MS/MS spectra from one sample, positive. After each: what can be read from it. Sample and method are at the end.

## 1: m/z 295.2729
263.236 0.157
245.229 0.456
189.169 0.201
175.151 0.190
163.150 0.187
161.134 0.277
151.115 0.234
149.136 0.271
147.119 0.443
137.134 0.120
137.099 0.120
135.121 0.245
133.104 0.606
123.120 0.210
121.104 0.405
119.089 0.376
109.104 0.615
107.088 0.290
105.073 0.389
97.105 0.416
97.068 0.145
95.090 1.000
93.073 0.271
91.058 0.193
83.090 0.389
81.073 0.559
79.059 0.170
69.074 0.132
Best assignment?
Small ions: 137.134 C10H17+. No confident formula. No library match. Retention 7.8 min.

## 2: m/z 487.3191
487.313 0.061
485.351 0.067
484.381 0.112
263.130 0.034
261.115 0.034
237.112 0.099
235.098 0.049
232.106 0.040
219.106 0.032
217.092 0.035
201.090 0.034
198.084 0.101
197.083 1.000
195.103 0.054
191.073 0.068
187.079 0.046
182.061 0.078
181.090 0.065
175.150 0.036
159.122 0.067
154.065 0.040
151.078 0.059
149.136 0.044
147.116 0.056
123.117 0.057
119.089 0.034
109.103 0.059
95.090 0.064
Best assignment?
Small ions: 109.103 C8H13+. Candidate ion formulas, none certain: C25H47N2O5S+ 0.16. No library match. Retention 8.0 min.

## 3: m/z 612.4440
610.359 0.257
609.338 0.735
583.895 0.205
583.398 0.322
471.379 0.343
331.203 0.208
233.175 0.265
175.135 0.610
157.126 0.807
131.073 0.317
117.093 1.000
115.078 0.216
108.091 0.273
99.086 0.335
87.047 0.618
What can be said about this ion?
Small ions: 117.093 C6H13O2+, 115.078 C6H11O2+. No confident formula. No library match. Retention 8.0 min.

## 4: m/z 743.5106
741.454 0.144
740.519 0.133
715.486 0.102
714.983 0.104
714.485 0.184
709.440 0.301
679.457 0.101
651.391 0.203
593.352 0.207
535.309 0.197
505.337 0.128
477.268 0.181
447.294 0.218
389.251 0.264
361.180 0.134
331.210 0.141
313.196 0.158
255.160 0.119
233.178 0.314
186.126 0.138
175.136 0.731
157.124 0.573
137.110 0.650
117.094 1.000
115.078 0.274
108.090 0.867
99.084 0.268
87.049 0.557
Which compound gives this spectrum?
Small ions: 157.124 C9H17O2+. No confident formula. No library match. Retention 8.6 min.

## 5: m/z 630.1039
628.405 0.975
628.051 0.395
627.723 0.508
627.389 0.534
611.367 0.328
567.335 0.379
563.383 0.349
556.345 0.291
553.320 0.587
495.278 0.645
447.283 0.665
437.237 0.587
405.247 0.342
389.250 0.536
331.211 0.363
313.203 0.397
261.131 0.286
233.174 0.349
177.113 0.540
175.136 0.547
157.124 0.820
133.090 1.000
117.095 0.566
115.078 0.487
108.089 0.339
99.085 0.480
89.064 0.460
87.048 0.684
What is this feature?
Reads as siloxane background ion. This scan alone may not settle the call. Retention 9.0 min.

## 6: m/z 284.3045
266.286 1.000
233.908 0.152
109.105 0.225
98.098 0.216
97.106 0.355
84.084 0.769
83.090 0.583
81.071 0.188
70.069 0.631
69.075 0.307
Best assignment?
Small ions: 81.071 C6H9+. No confident formula. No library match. Retention 9.3 min.

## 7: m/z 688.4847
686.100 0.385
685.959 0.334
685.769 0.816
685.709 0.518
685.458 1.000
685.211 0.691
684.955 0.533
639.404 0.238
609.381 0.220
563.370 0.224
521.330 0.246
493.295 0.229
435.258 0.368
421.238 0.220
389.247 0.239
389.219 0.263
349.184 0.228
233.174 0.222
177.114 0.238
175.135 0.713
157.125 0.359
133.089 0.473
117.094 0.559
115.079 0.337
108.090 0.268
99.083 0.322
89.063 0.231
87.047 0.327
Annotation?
Small ions: 157.125 C9H17O2+, 99.083 C6H11O+. No confident formula. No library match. Retention 9.5 min.

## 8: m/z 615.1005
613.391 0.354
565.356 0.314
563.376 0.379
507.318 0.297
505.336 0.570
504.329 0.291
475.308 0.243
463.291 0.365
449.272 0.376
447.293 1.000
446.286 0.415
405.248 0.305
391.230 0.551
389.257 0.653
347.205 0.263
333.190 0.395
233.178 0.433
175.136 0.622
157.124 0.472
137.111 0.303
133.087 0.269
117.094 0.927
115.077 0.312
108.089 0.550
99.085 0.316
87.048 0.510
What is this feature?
Small ions: 157.124 C9H17O2+, 115.077 C6H11O2+. No confident formula. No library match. Retention 9.7 min.

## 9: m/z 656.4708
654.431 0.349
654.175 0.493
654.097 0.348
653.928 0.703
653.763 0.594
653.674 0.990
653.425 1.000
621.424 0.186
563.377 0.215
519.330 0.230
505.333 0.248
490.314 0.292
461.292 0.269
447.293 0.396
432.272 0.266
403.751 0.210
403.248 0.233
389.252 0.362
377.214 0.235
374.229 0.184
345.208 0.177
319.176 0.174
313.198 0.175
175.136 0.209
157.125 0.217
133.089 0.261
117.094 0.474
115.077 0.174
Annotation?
Small ions: 157.125 C9H17O2+, 115.077 C6H11O2+. No confident formula. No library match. Retention 9.8 min.

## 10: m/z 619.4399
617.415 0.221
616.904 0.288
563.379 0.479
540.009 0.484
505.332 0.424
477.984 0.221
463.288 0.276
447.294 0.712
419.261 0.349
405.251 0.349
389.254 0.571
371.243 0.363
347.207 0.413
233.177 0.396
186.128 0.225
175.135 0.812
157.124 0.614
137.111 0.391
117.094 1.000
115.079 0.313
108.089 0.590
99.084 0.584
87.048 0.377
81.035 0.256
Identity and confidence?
Losses from the precursor: C4H8 to 563.379. Small ions: 81.035 C5H5O+. No confident formula. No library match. Retention 9.9 min.

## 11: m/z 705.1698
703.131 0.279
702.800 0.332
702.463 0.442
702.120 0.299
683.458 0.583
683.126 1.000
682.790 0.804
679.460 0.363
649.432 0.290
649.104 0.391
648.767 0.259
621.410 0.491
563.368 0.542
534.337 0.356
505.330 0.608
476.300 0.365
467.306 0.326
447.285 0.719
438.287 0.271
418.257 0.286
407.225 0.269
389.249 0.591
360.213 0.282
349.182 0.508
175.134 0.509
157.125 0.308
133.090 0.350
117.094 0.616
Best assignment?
Losses from the precursor: C4H8 to 649.104. Small ions: 157.125 C9H17O2+. No confident formula. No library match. Retention 10.0 min.

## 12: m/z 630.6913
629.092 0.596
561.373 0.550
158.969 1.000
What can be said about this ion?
Reads as inorganic or metal-containing ion. This scan alone may not settle the call. Retention 11.5 min.

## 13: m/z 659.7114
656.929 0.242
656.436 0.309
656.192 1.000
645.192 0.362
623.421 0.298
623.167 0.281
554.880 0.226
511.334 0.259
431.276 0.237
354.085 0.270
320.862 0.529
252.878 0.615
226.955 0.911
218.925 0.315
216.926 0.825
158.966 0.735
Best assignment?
Reads as inorganic or metal-containing ion. This scan alone may not settle the call. Retention 12.2 min.

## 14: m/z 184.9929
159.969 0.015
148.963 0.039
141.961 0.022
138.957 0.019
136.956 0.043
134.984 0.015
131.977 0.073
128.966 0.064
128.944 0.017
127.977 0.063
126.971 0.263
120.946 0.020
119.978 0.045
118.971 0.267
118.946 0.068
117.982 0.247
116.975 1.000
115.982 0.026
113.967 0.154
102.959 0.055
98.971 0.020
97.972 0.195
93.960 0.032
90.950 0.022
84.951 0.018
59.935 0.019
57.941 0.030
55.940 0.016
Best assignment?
Reads as inorganic or metal-containing ion. Retention 12.4 min.

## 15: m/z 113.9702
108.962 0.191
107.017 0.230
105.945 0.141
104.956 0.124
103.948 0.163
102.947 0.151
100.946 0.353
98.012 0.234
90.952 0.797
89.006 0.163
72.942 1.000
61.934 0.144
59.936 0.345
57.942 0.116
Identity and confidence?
Reads as inorganic or metal-containing ion. Retention 12.4 min.

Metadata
Organism: Mus musculus
Acquired on: impact
Preparation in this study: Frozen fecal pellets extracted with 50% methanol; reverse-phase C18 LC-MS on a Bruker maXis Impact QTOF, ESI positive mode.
Run details: latitude and longitude as deposited: 32.84 N, 117.26 W; infection phase: post; treatment: Trypanosoma cruzi infection (CL+Luc); method: LC-MS C18 positive ESI, maXis Impact; material: feces; extract: 50% methanol; health: Chagas disease (infected); time: day 49 post-infection
Keywords: Chagas, fecal, Trypanosoma cruzi
MassIVE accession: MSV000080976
